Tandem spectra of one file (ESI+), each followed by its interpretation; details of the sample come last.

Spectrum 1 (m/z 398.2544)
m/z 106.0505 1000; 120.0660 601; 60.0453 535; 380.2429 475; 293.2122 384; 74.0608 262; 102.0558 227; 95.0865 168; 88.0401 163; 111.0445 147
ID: Ion C21H36NO6+, likely [M+H]+ of C21H35NO6; structure open. (p = 0.77). RT = 18.8 min.
Fragment ions: 293.2122 = C18H29O3+ (loss of C3H7NO3); 120.0660 = C4H10NO3+; 111.0445 = C6H7O2+; 106.0505 = C3H8NO3+; 102.0558 = C4H8NO2+; 95.0865 = C7H11+; 88.0401 = C3H6NO2+; 74.0608 = C3H8NO+; 60.0453 = C2H6NO+

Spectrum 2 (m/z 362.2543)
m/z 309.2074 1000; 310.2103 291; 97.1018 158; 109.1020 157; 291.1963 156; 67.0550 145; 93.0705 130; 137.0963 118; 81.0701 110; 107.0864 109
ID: Ion C18H36NO6+, likely [M+NH4]+ of C18H32O6; structure open. (p = 0.89). RT = 18.5 min.
Fragment ions: 309.2074 = C18H29O4+ (loss of 2 H2O + NH3); 291.1963 = C18H27O3+ (loss of H9NO3); 137.0963 = C9H13O+; 109.1020 = C8H13+; 107.0864 = C8H11+; 97.1018 = C7H13+; 93.0705 = C7H9+; 81.0701 = C6H9+; 67.0550 = C5H7+

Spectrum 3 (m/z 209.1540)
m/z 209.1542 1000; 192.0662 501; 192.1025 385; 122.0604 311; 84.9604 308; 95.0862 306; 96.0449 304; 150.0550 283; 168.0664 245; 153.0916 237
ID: Neutral losses: C4H8 to 153.0916. Fragments with one fitting formula: 153.0916 C9H13O2+, 95.0862 C7H11+. RT = 18.5 min

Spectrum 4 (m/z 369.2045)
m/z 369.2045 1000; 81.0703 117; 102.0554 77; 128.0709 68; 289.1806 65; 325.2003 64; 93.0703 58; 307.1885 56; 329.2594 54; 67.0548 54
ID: Tentative composition C21H30NaO4+. A better scan would help confirm this. RT = 18.8 min

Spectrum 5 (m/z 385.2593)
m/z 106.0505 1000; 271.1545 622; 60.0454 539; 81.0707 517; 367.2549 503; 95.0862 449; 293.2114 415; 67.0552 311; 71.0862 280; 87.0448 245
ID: Ion C21H37O6+, likely [M+H]+ of C21H36O6; structure open. (p = 0.77). RT = 18.5 min.
Fragment ions: 271.1545 = C14H23O5+ (loss of C7H14O); 95.0862 = C7H11+; 87.0448 = C4H7O2+; 81.0707 = C6H9+; 71.0862 = C5H11+; 67.0552 = C5H7+

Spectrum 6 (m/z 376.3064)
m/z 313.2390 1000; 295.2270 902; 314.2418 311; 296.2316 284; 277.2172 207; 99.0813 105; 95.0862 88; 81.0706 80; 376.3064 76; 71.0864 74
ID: Ion C20H42NO5+, likely [M+NH4]+ of C20H38O5; structure open. RT = 18.7 min

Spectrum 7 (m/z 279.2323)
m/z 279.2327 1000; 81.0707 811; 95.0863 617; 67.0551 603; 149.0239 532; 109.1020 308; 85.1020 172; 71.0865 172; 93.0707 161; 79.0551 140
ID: A weak lead: FA 18:2;O, C18H32O3, [M+H-H2O]+. (p = 0.54). RT = 18.7 min.
Fragment ions: 279.2327 = precursor; 109.1020 = C8H13+ (loss of C10H18O2); 95.0863 = C7H11+ (loss of C11H20O2); 93.0707 = C7H9+ (loss of C11H22O2); 85.1020 = C6H13+ (loss of C12H18O2); 81.0707 = C6H9+ (loss of C12H22O2); 79.0551 = C6H7+; 71.0865 = C5H11+; 67.0551 = C5H7+

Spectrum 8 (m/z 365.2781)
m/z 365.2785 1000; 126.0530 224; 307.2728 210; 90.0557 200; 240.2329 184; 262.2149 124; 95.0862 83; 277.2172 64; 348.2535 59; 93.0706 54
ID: Likely Lauramidopropyl betaine, CCCCCCCCCCCC(=O)NCCC[N+](C)(C)CC(=O)[O-] or a close isomer (C19H38N2O3, [M+Na]+). (p = 0.87). RT = 18.7 min.
Fragment ions: 365.2785 = precursor; 348.2535 = C19H35NNaO3+ (loss of NH3); 307.2728 = C17H36N2NaO+ (loss of C2H2O2); 277.2172 = C18H29O2+ (loss of CH9N2NaO); 262.2149 = C15H29NNaO+ (loss of C4H9NO2); 240.2329 = C15H30NO+ (loss of C4H8NNaO2); 126.0530 = C4H9NNaO2+; 95.0862 = C7H11+; 93.0706 = C7H9+; 90.0557 = C3H8NO2+
Possible structures for C19H38N2O3 [M+Na]+ (probability): Lauramidopropyl betaine, CCCCCCCCCCCC(=O)NCCC[N+](C)(C)CC(=O)[O-] (0.87); something else (0.13)

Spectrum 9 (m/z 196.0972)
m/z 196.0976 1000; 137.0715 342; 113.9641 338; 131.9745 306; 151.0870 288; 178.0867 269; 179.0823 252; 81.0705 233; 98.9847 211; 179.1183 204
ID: Tentative composition C10H14NO3+. This spectrum alone may not be enough to confirm it. RT = 18.4 min

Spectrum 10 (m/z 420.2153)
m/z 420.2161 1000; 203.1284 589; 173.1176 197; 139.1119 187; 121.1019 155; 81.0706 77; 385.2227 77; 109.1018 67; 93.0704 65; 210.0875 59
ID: Tentative composition C21H35KNO5+. This ion alone may not settle the call. (p = 0.66). RT = 18.7 min.
Fragment ions: 420.2161 = precursor; 203.1284 = C10H19O4+; 173.1176 = C9H17O3+; 139.1119 = C9H15O+; 121.1019 = C9H13+; 109.1018 = C8H13+; 93.0704 = C7H9+; 81.0706 = C6H9+

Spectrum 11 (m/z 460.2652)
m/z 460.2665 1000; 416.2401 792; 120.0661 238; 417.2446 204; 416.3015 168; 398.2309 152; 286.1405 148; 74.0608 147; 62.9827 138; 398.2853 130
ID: Fragments with one fitting formula: 120.0661 C4H10NO3+, 74.0608 C3H8NO+. Ranked ion formulas (unconfirmed): C21H38N3O8+, score 0.18; C23H43NO4PS+, score 0.10. RT = 18.6 min

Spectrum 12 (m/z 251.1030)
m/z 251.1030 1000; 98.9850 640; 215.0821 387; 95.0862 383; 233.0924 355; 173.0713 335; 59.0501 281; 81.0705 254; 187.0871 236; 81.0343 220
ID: Composition C12H15N2O4+; not identified further. This ion alone may not settle the call. (p = 0.93). RT = 18.7 min.
Fragment ions: 251.1030 = precursor; 233.0924 = C12H13N2O3+ (loss of H2O); 215.0821 = C12H11N2O2+ (loss of 2 H2O); 187.0871 = C11H11N2O+ (loss of CH2O2 + H2O); 173.0713 = C10H9N2O+ (loss of C2H6O3); 95.0862 = C7H11+ (loss of C5H4N2O4); 81.0705 = C6H9+ (loss of C6H6N2O4); 81.0343 = C5H5O+ (loss of C7H10N2O3); 59.0501 = C3H7O+ (loss of C9H8N2O3)

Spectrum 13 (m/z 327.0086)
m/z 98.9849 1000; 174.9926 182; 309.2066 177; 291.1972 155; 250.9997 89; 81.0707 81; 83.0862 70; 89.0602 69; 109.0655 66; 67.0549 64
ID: Ion C9H19Cl3O4P+, likely [M+H]+ of C9H18Cl3O4P; structure open. RT = 18.5 min

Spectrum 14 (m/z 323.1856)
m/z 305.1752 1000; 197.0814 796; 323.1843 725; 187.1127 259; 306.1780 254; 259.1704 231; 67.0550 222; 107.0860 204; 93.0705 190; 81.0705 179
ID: Neutral losses: H2O to 305.1752, CH2O2 + H2O to 259.1704. Fragments with one fitting formula: 107.0860 C8H11+, 93.0705 C7H9+, 81.0705 C6H9+, 67.0550 C5H7+. RT = 18.6 min

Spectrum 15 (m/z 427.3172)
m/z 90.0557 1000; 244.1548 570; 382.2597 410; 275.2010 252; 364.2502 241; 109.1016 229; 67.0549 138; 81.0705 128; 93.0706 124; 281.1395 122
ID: Ion C23H43N2O5+, likely [M+NH4]+ of C23H39NO5; structure open. (p = 0.80). RT = 18.7 min.
Fragment ions: 382.2597 = C21H36NO5+ (loss of C2H7N); 364.2502 = C21H34NO4+ (loss of C2H9NO); 244.1548 = C12H22NO4+ (loss of C11H21NO); 109.1016 = C8H13+; 93.0706 = C7H9+; 90.0557 = C3H8NO2+; 81.0705 = C6H9+; 67.0549 = C5H7+

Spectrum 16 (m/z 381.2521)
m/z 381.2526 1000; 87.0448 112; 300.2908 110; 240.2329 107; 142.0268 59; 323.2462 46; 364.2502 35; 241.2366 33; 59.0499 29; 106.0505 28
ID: Neutral losses: C2H8NO4P to 240.2329. Fragments with one fitting formula: 106.0505 C3H8NO3+, 87.0448 C4H7O2+. RT = 18.8 min

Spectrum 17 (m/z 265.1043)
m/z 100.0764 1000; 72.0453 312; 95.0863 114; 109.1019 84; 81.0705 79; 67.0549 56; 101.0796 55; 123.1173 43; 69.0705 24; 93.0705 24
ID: Fragments with one fitting formula: 109.1019 C8H13+, 100.0764 C5H10NO+, 95.0863 C7H11+, 81.0705 C6H9+, 67.0549 C5H7+. RT = 18.8 min

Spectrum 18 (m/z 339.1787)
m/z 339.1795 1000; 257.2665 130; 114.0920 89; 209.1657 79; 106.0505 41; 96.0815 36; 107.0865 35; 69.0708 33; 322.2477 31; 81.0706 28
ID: Composition C16H28NaO6+; not identified further. This ion alone may not settle the call. RT = 18.5 min

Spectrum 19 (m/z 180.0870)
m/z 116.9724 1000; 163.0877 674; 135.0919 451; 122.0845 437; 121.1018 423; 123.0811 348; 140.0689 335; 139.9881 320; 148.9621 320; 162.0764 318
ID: Ion C6H14NO5+, likely [M+H]+ of C6H13NO5; structure open. Much of the strong signal is not assigned to this ion. RT = 18.6 min

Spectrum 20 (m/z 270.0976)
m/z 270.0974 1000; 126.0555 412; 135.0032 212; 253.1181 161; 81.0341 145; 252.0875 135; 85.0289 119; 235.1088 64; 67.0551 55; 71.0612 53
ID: Ion C12H16NO6+, likely [M+H]+ of C12H15NO6; structure open. A better scan would help confirm this. (p = 0.73). RT = 18.8 min.
Fragment ions: 270.0974 = precursor; 252.0875 = C12H14NO5+ (loss of H2O); 126.0555 = C6H8NO2+ (loss of C6H8O4); 85.0289 = C4H5O2+ (loss of C8H11NO4); 81.0341 = C5H5O+ (loss of C7H11NO5); 67.0551 = C5H7+

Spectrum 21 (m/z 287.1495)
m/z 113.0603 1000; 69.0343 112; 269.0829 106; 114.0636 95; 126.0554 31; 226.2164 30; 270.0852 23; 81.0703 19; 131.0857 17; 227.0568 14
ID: Tentatively C=C(C)C(=O)OCCOCCOCCOC(=O)C(=C)C (C14H22O6, [M+H]+). A better scan would help confirm this. (p = 0.62). RT = 18.5 min.
Fragment ions: 113.0603 = C6H9O2+ (loss of C8H14O4); 69.0343 = C4H5O+
Possible structures for C14H22O6 [M+H]+ (probability): C=C(C)C(=O)OCCOCCOCCOC(=O)C(=C)C (0.62); something else (0.38)

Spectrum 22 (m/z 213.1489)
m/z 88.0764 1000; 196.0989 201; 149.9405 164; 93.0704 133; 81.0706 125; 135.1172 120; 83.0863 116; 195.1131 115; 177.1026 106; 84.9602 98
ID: Ion C12H21O3+, likely [M+H]+ of C12H20O3; structure open. RT = 18.7 min

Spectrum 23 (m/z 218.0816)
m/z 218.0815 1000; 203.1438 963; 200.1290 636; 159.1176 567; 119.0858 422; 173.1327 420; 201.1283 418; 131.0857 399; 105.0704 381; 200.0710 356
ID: Tentative composition C12H12NO3+. This ion alone may not settle the call. RT = 18.7 min

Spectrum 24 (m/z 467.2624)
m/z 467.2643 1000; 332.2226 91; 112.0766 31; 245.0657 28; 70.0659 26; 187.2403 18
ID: Fragments with one fitting formula: 112.0766 C6H10NO+, 70.0659 C4H8N+. Often a marker: 70.0659 (proline immonium); isomers are possible. RT = 18.6 min

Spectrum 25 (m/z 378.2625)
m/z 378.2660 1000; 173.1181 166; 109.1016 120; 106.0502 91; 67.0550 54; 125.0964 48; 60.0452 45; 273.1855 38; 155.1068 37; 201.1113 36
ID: Fragments with one fitting formula: 173.1181 C9H17O3+, 125.0964 C8H13O+, 109.1016 C8H13+, 106.0502 C3H8NO3+, 67.0550 C5H7+. RT = 18.7 min

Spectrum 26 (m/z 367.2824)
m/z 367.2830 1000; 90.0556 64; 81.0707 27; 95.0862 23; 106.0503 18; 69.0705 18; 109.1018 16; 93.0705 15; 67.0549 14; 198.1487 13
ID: Fragments with one fitting formula: 109.1018 C8H13+, 106.0503 C3H8NO3+, 95.0862 C7H11+, 93.0705 C7H9+, 90.0556 C3H8NO2+, 81.0707 C6H9+, 69.0705 C5H9+, 67.0549 C5H7+. RT = 18.7 min

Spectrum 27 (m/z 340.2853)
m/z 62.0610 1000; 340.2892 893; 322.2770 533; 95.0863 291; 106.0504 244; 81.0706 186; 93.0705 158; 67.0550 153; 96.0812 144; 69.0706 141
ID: Neutral losses: H2O to 322.2770. Fragments with one fitting formula: 106.0504 C3H8NO3+, 96.0812 C6H10N+, 95.0863 C7H11+, 93.0705 C7H9+, 81.0706 C6H9+, 69.0706 C5H9+, 67.0550 C5H7+. RT = 18.8 min

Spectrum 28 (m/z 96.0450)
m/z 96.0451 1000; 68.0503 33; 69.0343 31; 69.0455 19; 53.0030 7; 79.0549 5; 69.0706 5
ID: Neutral losses: HCN to 69.0343, CO to 68.0503. RT = 18.5 min

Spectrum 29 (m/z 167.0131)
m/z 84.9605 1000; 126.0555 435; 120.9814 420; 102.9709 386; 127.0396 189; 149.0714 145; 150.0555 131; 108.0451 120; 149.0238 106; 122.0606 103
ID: Probably not a sample metabolite as such: calcium adduct ion, CaC5H7N2O2+. (p = 0.65). RT = 18.7 min

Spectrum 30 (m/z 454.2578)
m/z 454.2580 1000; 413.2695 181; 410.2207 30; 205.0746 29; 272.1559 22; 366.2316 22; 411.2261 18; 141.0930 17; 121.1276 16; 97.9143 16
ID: Tentative composition C22H41KNO6+. This ion alone may not settle the call. RT = 18.6 min

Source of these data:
Organism or sample type: Cyrtopodium glutiniferum
MS platform: Q Exactive Plus
Preparation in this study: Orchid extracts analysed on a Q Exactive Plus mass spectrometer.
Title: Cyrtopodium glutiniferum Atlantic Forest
